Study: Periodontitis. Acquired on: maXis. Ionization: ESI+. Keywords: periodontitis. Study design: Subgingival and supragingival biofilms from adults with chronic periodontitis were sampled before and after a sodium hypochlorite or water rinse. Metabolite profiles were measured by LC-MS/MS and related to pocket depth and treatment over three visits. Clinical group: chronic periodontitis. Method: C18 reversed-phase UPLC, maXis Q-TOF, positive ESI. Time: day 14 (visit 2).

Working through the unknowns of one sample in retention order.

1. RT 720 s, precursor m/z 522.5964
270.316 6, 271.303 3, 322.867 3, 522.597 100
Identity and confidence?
The ion is C36H76N+.

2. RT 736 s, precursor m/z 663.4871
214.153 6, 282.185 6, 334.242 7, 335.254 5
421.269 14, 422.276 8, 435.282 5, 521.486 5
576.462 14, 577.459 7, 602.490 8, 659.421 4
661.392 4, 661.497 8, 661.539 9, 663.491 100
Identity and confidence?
Tentatively Topostin D (D640), CCCCCCCCCCCCCC(CC(=O)NCC(=O)NC(CO)C(=O)O)OC(=O)CCCCCCCCCCCC(C)C or a related isomer (C36H68N2O7, [M+Na]+). A better scan would help confirm this. Estimated probability 0.52.
Candidates for C36H68N2O7 [M+Na]+, with the chance of each: CC(C)CCCCCCCCCCCC(=O)OC(CCCCCCCCCCC(C)C)CC(=O)NCC(=O)NC(CO)C(=O)O: 30%; Topostin D (D640), CCCCCCCCCCCCCC(CC(=O)NCC(=O)NC(CO)C(=O)O)OC(=O)CCCCCCCCCCCC(C)C: 10%; NAGlySer 15:0/16:0, CCCCCCCCCCCCCCC(=O)OC(CCCCCCCC)CCCCCCC(=O)NCC(=O)NC(CO)C(=O)O: 4%; CC(C)CCCCCCCCCCCC(CC(=O)NCC(=O)NC(CO)C(=O)O)OC(=O)CCCCCCCCCCC(C)C (in silico): 3%; other: 53%

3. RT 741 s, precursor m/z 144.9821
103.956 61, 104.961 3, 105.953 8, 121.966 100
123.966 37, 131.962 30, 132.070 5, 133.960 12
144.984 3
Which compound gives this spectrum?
Likely inorganic or metal-containing ion. Estimated probability 0.80.

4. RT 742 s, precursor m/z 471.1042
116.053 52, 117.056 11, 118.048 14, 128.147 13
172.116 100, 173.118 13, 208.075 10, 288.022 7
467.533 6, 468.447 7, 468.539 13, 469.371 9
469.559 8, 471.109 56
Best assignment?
Likely aluminium adduct ion: AlC17H25O12Na+. Estimated probability 0.61.

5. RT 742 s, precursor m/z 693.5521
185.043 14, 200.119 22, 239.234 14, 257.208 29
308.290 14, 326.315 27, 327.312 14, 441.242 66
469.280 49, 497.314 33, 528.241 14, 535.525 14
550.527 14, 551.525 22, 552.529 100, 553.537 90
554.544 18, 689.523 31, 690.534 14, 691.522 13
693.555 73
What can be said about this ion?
Likely the lipid PE-Cer 35:0;O3 (C37H77N2O7P, [M+H]+). A better scan would help confirm this. Estimated probability 0.78.

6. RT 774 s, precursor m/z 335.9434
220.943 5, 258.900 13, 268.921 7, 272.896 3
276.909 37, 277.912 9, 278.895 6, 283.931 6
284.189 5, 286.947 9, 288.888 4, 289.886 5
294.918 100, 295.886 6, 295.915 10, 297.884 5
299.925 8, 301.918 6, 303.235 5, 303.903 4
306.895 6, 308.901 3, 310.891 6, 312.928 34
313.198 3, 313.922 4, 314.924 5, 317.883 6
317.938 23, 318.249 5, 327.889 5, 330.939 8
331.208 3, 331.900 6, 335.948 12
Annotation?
Likely inorganic or metal-containing ion. Estimated probability 0.80.

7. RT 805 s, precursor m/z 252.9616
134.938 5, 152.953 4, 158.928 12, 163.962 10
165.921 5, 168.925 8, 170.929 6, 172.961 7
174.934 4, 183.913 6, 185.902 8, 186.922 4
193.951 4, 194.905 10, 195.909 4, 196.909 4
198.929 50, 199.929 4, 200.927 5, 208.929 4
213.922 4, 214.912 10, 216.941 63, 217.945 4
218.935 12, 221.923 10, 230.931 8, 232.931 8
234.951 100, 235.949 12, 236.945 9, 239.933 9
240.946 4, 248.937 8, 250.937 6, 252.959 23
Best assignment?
Likely inorganic or metal-containing ion. A better scan would help confirm this. Estimated probability 0.78.

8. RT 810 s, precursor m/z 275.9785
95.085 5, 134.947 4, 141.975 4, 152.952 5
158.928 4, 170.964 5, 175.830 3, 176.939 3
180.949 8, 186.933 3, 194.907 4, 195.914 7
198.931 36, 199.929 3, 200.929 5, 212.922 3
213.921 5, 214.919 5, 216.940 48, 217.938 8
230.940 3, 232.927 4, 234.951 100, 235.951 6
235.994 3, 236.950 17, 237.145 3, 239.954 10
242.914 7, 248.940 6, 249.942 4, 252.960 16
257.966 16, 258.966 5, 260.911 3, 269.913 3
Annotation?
Likely inorganic or metal-containing ion. Estimated probability 0.80.
